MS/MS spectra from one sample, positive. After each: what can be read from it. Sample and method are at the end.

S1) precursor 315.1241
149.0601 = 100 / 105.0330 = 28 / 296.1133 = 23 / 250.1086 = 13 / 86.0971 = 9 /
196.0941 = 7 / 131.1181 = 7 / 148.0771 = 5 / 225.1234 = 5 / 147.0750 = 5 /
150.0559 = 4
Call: [M+H]+ of C18H18O5; best candidate, uncertain: Diethylene glycol dibenzoate, O=C(OCCOCCOC(=O)c1ccccc1)c1ccccc1. tR 0.7 min.
Annotated peaks: 105.0330 = C7H5O+ | 149.0601 = C9H9O2+
Possible structures for C18H18O5 [M+H]+ (probability): 57% Diethylene glycol dibenzoate, O=C(OCCOCCOC(=O)c1ccccc1)c1ccccc1 | 7% 2,2'-[Oxybis(2,1-ethanediyloxy)]dibenzaldehyde, O=Cc1ccccc1OCCOCCOc1ccccc1C=O | 36% not listed

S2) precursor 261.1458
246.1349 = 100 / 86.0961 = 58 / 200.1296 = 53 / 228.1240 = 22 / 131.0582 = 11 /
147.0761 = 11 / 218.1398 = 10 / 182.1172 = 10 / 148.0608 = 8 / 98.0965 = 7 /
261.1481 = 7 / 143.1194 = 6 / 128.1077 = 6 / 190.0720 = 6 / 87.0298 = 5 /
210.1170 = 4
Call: Likely formula C11H20N2O5 ([M+H]+, ion C11H21N2O5+). tR 0.7 min.

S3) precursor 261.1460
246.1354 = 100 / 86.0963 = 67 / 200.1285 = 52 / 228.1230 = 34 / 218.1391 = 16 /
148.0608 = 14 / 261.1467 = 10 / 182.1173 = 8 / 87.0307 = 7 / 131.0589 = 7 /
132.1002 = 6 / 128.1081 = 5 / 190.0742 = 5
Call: Likely formula C11H20N2O5 ([M+H]+, ion C11H21N2O5+). tR 0.7 min.
Annotated peaks: 86.0963 = C5H12N+ | 128.1081 = C7H14NO+ | 148.0608 = C5H10NO4+ | 182.1173 = C10H16NO2+ (loss of CH5NO3) | 200.1285 = C10H18NO3+ (loss of CH3NO2) | 218.1391 = C10H20NO4+ (loss of HNCO) | 261.1467 = precursor

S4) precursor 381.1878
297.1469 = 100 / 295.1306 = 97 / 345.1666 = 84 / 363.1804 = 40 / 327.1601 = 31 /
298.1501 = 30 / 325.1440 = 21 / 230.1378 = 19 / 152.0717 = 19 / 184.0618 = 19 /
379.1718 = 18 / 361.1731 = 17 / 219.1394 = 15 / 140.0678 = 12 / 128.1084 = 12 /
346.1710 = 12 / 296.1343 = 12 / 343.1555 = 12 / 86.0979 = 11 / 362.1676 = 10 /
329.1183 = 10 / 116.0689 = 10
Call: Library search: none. No formula scored well. Precursor loses 2 H2O to 345.1666. tR 0.7 min.

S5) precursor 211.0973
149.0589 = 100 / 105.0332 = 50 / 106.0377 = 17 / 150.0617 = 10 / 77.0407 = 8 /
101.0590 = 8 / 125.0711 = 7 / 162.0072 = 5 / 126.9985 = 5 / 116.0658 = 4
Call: Ion formula C11H15O4+; adduct and structure open. This scan alone may not settle the call. tR 0.8 min.

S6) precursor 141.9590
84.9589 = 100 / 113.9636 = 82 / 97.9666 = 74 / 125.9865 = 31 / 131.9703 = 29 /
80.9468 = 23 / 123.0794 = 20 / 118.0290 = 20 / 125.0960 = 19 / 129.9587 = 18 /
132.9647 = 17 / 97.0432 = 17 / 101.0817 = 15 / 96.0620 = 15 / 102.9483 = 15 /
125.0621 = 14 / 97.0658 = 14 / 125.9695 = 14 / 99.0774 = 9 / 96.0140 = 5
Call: Likely inorganic or metal-containing ion. tR 0.7 min.

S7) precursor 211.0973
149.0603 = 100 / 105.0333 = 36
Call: Likely formula C11H14O4 ([M+H]+, ion C11H15O4+). This scan alone may not settle the call. tR 0.8 min.
Annotated peaks: 105.0333 = C7H5O+ | 149.0603 = C9H9O2+ (loss of C2H6O2)
Possible structures for C11H14O4 [M+H]+ (probability): 34% 2-(2-Hydroxyethoxy)ethyl benzoate, O=C(OCCOCCO)c1ccccc1 | 11% 2-(methoxymethoxy)ethyl benzoate, COCOCCOC(=O)c1ccccc1 | 55% not listed

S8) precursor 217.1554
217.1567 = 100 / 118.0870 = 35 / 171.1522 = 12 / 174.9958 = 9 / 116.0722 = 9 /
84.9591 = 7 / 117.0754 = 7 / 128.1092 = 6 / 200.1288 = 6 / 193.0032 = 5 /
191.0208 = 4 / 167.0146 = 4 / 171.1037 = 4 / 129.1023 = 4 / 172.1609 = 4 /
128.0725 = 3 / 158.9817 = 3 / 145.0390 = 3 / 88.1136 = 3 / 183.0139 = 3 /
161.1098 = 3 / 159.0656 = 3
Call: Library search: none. No formula scored well. Precursor loses NH3 to 200.1288. Small ions: 129.1023 C6H13N2O+, 118.0870 C5H12NO2+. tR 0.8 min.

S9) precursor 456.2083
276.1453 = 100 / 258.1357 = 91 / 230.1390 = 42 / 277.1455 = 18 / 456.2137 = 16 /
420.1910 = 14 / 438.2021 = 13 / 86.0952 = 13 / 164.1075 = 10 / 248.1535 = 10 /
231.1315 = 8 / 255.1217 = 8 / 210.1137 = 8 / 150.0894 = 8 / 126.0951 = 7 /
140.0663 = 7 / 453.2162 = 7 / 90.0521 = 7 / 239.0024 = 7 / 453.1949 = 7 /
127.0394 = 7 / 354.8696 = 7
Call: Likely formula C18H33NO12 ([M+H]+, ion C18H34NO12+). tR 0.8 min.

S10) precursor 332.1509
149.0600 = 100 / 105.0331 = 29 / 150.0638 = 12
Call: Ion formula C18H22NO5+; adduct and structure open. This scan alone may not settle the call. tR 0.8 min.
Annotated peaks: 105.0331 = C7H5O+ | 149.0600 = C9H9O2+

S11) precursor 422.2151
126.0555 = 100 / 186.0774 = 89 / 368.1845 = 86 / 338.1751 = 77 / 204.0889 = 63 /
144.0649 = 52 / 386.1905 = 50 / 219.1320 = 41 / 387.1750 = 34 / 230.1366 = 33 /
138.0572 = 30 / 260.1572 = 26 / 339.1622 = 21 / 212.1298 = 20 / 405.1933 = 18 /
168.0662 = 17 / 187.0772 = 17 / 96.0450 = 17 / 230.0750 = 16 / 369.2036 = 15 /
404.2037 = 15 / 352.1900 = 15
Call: Ion formula C17H32N3O9+; adduct and structure open. This scan alone may not settle the call. tR 0.7 min.

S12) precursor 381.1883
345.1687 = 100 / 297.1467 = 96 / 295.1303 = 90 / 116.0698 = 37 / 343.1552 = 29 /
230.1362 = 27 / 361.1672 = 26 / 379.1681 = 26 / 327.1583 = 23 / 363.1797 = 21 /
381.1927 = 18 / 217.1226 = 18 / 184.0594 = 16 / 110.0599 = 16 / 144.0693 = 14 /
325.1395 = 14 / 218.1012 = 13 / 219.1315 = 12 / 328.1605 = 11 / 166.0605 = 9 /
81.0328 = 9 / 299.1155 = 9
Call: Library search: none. No formula scored well. tR 0.7 min.

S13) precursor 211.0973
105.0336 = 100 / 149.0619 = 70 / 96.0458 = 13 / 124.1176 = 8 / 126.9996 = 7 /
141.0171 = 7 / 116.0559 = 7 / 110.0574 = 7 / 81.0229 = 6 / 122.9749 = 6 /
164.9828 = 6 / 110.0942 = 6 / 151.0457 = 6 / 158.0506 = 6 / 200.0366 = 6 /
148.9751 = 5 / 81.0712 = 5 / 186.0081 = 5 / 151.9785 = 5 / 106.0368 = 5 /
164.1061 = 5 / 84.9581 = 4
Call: Likely formula C11H14O4 ([M+H]+, ion C11H15O4+). Class: Benzene and substituted derivatives. tR 0.7 min.
Annotated peaks: 105.0336 = C7H5O+
Possible structures for C11H14O4 [M+H]+ (probability): 38% 2-(2-Hydroxyethoxy)ethyl benzoate, O=C(OCCOCCO)c1ccccc1 | 18% 2-(methoxymethoxy)ethyl benzoate, COCOCCOC(=O)c1ccccc1 | 44% not listed

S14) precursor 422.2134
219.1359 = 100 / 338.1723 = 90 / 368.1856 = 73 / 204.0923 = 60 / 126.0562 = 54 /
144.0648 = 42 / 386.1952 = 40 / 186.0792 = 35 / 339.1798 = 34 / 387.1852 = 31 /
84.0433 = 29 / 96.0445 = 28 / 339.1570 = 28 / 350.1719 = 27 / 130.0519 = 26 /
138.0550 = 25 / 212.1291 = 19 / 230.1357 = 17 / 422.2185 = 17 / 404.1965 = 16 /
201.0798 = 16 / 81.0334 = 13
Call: Ion formula probably C17H32N3O9+. This scan alone may not settle the call. tR 0.8 min.
Annotated peaks: 81.0334 = C5H5O+ | 96.0445 = C5H6NO+ | 130.0519 = C8H6N2+• | 138.0550 = C7H8NO2+ | 144.0648 = C6H10NO3+ | 186.0792 = C11H10N2O+• | 212.1291 = C11H18NO3+ | 219.1359 = C12H17N3O+• | 338.1723 = C16H24N3O5+ (loss of CH8O4) | 339.1570 = C16H23N2O6+ (loss of CH9NO3) | 339.1798 = C16H25N3O5+• | 350.1719 = C17H24N3O5+ (loss of H8O4) | 422.2185 = precursor

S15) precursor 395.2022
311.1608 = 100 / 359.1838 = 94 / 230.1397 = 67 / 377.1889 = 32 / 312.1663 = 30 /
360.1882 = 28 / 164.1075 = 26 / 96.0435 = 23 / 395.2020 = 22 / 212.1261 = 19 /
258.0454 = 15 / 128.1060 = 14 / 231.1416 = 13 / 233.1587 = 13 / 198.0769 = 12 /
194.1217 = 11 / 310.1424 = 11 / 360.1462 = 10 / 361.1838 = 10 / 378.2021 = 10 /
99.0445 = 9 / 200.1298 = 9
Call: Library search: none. No formula scored well. Small ions: 164.1075 C10H14NO+, 99.0445 C5H7O2+. tR 0.8 min.

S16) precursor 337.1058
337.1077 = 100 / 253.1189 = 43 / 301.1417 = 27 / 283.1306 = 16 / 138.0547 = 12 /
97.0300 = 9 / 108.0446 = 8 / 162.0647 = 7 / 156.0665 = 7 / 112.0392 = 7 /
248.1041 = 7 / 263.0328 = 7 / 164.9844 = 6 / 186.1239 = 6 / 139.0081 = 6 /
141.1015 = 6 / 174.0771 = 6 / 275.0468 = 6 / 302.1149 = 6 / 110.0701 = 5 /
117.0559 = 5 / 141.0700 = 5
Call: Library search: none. No formula scored well. Small ions: 156.0665 C7H10NO3+, 141.0700 C11H9+, 112.0392 C5H6NO2+, 108.0446 C6H6NO+. tR 0.7 min.

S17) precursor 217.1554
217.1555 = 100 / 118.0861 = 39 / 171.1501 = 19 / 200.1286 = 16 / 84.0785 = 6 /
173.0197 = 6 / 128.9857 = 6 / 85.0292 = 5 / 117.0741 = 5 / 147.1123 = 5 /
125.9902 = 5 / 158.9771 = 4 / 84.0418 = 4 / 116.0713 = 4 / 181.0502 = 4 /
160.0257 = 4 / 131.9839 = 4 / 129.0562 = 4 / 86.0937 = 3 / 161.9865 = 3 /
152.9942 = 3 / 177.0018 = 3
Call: Likely formula C10H20N2O3 ([M+H]+, ion C10H21N2O3+). tR 0.8 min.
Annotated peaks: 85.0292 = C4H5O2+ | 116.0713 = C5H10NO2+ | 118.0861 = C5H12NO2+ (loss of C5H9NO) | 147.1123 = C6H15N2O2+ (loss of C4H6O) | 171.1501 = C9H19N2O+ (loss of CH2O2) | 200.1286 = C10H18NO3+ (loss of NH3) | 217.1555 = precursor

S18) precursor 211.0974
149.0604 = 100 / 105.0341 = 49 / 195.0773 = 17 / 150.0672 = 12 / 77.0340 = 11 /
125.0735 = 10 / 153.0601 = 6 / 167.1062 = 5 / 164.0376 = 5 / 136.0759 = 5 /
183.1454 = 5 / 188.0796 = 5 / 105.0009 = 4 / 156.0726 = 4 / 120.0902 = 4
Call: Likely formula C11H14O4 ([M+H]+, ion C11H15O4+). Class: Benzene and substituted derivatives. tR 0.8 min.
Annotated peaks: 105.0341 = C7H5O+ | 149.0604 = C9H9O2+ (loss of C2H6O2) | 150.0672 = C9H10O2+• | 167.1062 = C10H15O2+ (loss of CO2)
Possible structures for C11H14O4 [M+H]+ (probability): 38% 2-(2-Hydroxyethoxy)ethyl benzoate, O=C(OCCOCCO)c1ccccc1 | 12% 2-(methoxymethoxy)ethyl benzoate, COCOCCOC(=O)c1ccccc1 | 50% not listed

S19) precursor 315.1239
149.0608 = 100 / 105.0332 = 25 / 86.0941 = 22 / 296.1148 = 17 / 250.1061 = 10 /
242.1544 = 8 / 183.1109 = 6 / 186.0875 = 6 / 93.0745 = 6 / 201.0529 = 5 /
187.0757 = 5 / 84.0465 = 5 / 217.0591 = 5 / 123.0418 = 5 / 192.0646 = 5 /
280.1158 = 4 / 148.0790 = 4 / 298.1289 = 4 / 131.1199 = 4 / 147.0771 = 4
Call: Likely formula C18H18O5 ([M+H]+, ion C18H19O5+). tR 0.8 min.
Annotated peaks: 105.0332 = C7H5O+ | 149.0608 = C9H9O2+ | 187.0757 = C12H11O2+
Possible structures for C18H18O5 [M+H]+ (probability): 22% Diethylene glycol dibenzoate, O=C(OCCOCCOC(=O)c1ccccc1)c1ccccc1 | 78% not listed

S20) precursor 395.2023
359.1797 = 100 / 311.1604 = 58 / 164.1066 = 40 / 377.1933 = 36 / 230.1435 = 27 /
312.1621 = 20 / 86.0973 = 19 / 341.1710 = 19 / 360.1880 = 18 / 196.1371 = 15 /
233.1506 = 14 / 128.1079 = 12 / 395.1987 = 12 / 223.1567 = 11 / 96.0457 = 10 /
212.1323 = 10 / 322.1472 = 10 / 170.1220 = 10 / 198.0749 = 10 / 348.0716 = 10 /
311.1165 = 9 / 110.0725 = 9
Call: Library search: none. No formula scored well. Precursor loses 2 H2O to 359.1797, 3 H2O to 341.1710. Small ions: 128.1079 C7H14NO+, 86.0973 C5H12N+. tR 0.8 min.

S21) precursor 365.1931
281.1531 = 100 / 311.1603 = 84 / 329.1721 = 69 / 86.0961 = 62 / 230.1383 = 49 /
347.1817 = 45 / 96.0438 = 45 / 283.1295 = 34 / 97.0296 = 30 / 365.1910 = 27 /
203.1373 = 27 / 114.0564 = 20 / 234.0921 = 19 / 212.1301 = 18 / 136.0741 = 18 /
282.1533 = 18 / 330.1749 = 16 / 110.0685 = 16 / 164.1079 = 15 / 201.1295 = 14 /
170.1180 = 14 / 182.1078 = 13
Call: Ion formula probably C15H29N2O8+. tR 0.8 min.
Annotated peaks: 86.0961 = C5H12N+ | 96.0438 = C5H6NO+ | 164.1079 = C10H14NO+ | 170.1180 = C9H16NO2+ | 212.1301 = C14H16N2+• | 230.1383 = C11H20NO4+ | 283.1295 = C13H19N2O5+ (loss of C2H10O3) | 311.1603 = C15H23N2O5+ (loss of 3 H2O) | 329.1721 = C15H25N2O6+ (loss of 2 H2O) | 347.1817 = C15H27N2O7+ (loss of H2O) | 365.1910 = precursor

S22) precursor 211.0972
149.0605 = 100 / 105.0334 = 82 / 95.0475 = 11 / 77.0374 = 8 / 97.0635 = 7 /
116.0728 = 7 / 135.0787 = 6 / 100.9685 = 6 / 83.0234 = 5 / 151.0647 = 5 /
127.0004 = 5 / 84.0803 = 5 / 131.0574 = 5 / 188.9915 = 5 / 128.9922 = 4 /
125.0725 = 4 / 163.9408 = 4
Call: [M+H]+ of C11H14O4, probably 2-(2-Hydroxyethoxy)ethyl benzoate, O=C(OCCOCCO)c1ccccc1. This scan alone may not settle the call. tR 0.7 min.
Annotated peaks: 105.0334 = C7H5O+ benzoyl | 149.0605 = C9H9O2+ (*CCOC(=O)c1ccccc1)
Possible structures for C11H14O4 [M+H]+ (probability): 71% 2-(2-Hydroxyethoxy)ethyl benzoate, O=C(OCCOCCO)c1ccccc1 | 29% not listed

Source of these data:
Organism or sample type: Homo sapiens
Instrument: maXis
Preparation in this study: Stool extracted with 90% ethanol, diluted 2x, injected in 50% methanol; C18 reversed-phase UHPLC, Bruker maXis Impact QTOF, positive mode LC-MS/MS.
This injection: cesarean delivery: No; extract: 90% ethanol; clinical group: rotavirus vaccine responder; material: stool; treatment: antibiotic use: <6 months
Data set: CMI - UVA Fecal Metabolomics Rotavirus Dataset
Keywords: CMI, GNPS, Fecal, Metabolomics
